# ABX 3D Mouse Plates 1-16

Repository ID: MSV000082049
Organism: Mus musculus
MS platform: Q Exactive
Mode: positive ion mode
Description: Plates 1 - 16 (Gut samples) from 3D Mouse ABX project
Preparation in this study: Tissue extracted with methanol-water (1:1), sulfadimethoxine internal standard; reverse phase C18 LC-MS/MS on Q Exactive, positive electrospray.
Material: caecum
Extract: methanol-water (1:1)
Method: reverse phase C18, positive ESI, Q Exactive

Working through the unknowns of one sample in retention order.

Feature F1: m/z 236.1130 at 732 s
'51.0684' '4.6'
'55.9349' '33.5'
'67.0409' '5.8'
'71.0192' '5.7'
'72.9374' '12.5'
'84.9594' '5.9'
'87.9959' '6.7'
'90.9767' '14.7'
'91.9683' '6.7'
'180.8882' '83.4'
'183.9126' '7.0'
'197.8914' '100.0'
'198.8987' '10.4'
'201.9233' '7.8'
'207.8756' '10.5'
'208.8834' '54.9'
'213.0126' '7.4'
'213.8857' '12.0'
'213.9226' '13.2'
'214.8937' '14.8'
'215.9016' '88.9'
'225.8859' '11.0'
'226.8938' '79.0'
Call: Likely inorganic or metal-containing ion.

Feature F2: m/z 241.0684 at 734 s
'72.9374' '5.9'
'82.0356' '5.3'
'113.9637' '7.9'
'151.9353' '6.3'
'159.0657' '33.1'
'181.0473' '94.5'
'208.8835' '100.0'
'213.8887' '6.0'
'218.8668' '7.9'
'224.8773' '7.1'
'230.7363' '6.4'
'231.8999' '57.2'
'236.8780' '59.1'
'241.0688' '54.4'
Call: Mass differences fit C2H4O2 to 181.0473. Ion formula C9H14NaO6+; adduct and structure open. Some main peaks are unassigned, so the spectrum may be mixed.

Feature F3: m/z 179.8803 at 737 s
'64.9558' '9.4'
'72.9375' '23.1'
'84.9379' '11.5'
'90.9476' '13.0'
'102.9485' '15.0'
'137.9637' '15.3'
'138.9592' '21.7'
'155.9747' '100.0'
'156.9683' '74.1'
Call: Likely inorganic or metal-containing ion.

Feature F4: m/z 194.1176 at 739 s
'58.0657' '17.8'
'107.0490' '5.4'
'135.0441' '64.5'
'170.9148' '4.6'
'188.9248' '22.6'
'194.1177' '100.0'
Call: Mass differences fit C3H9N to 135.0441. Tentatively (4-carboxyphenyl)methyl-trimethylazanium, C[N+](C)(C)Cc1ccc(C(=O)O)cc1 or a related isomer (C11H16NO2, [M]+). Class: Benzene and substituted derivatives.
Possible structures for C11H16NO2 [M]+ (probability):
(4-carboxyphenyl)methyl-trimethylazanium, C[N+](C)(C)Cc1ccc(C(=O)O)cc1: 0.39
(3-carboxyphenyl)methyl-trimethylazanium, C[N+](C)(C)Cc1cccc(C(=O)O)c1: 0.03
not listed: 0.58

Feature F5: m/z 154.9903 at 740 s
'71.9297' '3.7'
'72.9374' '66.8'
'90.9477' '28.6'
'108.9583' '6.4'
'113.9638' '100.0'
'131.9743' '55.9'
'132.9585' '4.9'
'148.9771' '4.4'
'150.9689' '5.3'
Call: Likely inorganic or metal-containing ion.

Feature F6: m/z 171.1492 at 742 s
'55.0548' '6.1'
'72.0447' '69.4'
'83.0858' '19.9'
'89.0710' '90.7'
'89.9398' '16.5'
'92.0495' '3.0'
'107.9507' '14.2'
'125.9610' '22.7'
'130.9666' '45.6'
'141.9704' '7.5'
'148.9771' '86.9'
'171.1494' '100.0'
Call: Tentatively 3-Cyclohexyl-1,1-dimethylurea, CN(C)C(=O)NC1CCCCC1 or a related isomer (C9H18N2O, [M+H]+).

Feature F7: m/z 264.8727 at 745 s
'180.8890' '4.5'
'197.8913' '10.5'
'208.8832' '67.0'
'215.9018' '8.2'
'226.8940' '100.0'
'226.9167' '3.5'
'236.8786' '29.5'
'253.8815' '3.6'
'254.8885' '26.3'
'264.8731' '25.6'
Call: Likely inorganic or metal-containing ion.

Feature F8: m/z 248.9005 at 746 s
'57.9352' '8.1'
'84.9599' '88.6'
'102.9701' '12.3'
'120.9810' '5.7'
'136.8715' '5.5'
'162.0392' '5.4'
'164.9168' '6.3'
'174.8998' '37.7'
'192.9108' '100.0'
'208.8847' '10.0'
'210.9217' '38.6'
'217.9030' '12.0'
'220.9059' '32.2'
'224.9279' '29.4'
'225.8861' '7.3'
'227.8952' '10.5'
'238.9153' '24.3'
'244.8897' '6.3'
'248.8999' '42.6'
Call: Likely inorganic or metal-containing ion.

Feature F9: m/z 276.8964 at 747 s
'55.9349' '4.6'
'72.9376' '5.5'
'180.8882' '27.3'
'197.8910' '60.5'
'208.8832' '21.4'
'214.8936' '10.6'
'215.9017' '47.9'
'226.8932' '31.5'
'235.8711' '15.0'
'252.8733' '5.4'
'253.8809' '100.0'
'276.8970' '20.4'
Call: Likely inorganic or metal-containing ion.
